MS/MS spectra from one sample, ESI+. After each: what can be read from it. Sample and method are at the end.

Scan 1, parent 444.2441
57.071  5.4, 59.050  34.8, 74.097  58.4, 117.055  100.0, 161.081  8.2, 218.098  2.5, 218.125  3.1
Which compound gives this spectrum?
Low-mass fragments fit 161.081 C7H13O4+, 117.055 C5H9O3+, 74.097 C4H12N+. RT 4.5 min.

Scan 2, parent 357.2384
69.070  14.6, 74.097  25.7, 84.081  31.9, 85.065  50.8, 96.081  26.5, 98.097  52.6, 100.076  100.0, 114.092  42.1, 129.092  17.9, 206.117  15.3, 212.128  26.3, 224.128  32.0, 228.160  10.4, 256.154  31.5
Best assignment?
Best ion formula, uncertain: C18H33N2O5+. Confidence 0.67. RT 4.5 min.
Peak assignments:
69.070 C5H9+
74.097 C4H12N+
84.081 C5H10N+
85.065 C5H9O+
96.081 C6H10N+
98.097 C6H12N+
100.076 C5H10NO+
114.092 C6H12NO+
129.092 C7H13O2+
224.128 C12H18NO3+
228.160 C12H22NO3+

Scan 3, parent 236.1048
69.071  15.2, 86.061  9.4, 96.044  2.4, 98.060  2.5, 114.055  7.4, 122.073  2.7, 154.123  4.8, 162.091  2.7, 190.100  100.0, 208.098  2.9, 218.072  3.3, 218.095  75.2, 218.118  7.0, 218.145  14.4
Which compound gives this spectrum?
Best ion formula, uncertain: C11H19KNO2+. Another ion of the same compound would help confirm this. Confidence 0.79. RT 4.5 min.
Peak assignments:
69.071 C5H9+
86.061 C4H8NO+
114.055 C5H8NO2+
154.123 C9H16NO+ (C2H3KO lost)
190.100 C10H17KN+ (CH2O2 lost)
218.095 C11H17KNO+ (H2O lost)

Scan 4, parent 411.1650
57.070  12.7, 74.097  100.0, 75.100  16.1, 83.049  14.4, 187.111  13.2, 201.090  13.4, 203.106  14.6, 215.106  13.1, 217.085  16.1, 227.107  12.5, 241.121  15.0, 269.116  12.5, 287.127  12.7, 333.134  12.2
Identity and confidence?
Ion formula C20H27O9+; adduct and structure open. A better scan would help confirm this. RT 4.5 min.

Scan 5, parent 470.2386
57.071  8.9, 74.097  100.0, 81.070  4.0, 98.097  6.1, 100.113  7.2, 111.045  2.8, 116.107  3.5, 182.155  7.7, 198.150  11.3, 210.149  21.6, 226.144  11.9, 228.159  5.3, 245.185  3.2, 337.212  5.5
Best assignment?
Low-mass fragments fit 100.113 C6H14N+, 98.097 C6H12N+, 74.097 C4H12N+. RT 4.5 min.

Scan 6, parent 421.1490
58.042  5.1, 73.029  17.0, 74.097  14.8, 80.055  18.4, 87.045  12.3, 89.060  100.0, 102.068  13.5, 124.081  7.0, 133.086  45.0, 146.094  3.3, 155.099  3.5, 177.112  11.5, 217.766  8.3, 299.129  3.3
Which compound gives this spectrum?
C21H25O9+; most likely C21H24O9 as [M+H]+. No structure assigned. Confidence 0.76. RT 4.5 min.
Peak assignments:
73.029 C3H5O2+
87.045 C4H7O2+
89.060 C4H9O2+
133.086 C6H13O3+
177.112 C8H17O4+

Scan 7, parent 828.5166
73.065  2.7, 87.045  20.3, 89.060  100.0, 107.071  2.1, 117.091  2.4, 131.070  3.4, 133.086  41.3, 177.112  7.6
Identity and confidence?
Likely OCCOCCOCCOCCOCCOCCOCCOCCOCCOCCOCCOCCOCCOCCOCCOCCOCCOCCO (C36H74O19, [M+NH4]+). Confidence 0.70. RT 4.6 min.
Structure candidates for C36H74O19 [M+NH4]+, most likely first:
OCCOCCOCCOCCOCCOCCOCCOCCOCCOCCOCCOCCOCCOCCOCCOCCOCCOCCO, p=0.70
something else, p=0.30
Peak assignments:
87.045 C4H7O2+
89.060 C4H9O2+
133.086 C6H13O3+
177.112 C8H17O4+

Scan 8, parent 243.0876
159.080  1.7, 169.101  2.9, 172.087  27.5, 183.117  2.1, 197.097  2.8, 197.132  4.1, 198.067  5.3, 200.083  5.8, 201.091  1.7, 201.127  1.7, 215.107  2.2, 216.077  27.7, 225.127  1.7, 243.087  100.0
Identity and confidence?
Tentatively lumichrome, Cc1cc2nc3[nH]c(=O)[nH]c(=O)c3nc2cc1C (C12H10N4O2, [M+H]+). Confidence 0.67. RT 4.6 min.
Structure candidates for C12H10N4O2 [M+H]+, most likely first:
lumichrome, Cc1cc2nc3[nH]c(=O)[nH]c(=O)c3nc2cc1C, p=0.67
8,9-dimethyl-1H-pyrimido[5,4-c]cinnoline-2,4-dione, Cc1cc2nnc3c(=O)[nH]c(=O)[nH]c3c2cc1C, p=0.07
something else, p=0.26
Peak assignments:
172.087 C10H10N3+ (C2HNO2 lost)
198.067 C11H8N3O+ (CH3NO lost)
200.083 C11H10N3O+ (HNCO lost)
216.077 C11H10N3O2+ (HCN lost)
243.087 C12H11N4O2+ precursor

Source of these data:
Source given for the study: environmental samples
Instrument: Q Exactive
Preparation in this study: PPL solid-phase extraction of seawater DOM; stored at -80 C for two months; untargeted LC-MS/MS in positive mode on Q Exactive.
Method: LC-MS/MS positive mode, Q Exactive
Setting: shipboard incubation experiment
Material: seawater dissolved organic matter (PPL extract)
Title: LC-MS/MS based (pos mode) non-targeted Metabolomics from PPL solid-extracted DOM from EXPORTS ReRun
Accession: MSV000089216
